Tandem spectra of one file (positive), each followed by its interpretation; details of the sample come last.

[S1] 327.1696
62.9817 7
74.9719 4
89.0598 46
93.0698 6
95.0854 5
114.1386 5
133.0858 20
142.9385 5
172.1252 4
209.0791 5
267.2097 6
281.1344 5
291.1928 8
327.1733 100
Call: Precursor loses HCl to 291.1928. By mass alone: 95.0854 C7H11+, 93.0698 C7H9+, 89.0598 C4H9O2+. RT = 19.8 min

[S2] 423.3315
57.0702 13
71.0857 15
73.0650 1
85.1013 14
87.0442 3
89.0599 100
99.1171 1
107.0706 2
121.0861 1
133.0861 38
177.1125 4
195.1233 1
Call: [M+H]+ of C22H46O7; a weak lead is CCCCCCCCCCOCCOCCOCCOCCOCCOCCO or something close to it. Likely class: Organooxygen compounds. RT = 19.8 min.
Possible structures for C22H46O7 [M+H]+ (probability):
- CCCCCCCCCCOCCOCCOCCOCCOCCOCCO (0.60)
- other (0.40)

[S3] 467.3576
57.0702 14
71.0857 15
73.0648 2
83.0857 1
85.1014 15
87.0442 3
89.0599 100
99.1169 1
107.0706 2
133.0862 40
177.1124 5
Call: [M+H]+ of C24H50O8; a weak lead is CCCCCCCCCCOCCOCCOCCOCCOCCOCCOCCO or something close to it. Likely class: Organooxygen compounds. RT = 19.8 min.
Possible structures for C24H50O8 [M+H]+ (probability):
- CCCCCCCCCCOCCOCCOCCOCCOCCOCCOCCO (0.56)
- other (0.44)

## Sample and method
MS platform: Q Exactive HF
Method: LC-HRMS Q Exactive HF, positive mode
Setting: river, Luxembourg monitoring
Material: river surface water
Extract: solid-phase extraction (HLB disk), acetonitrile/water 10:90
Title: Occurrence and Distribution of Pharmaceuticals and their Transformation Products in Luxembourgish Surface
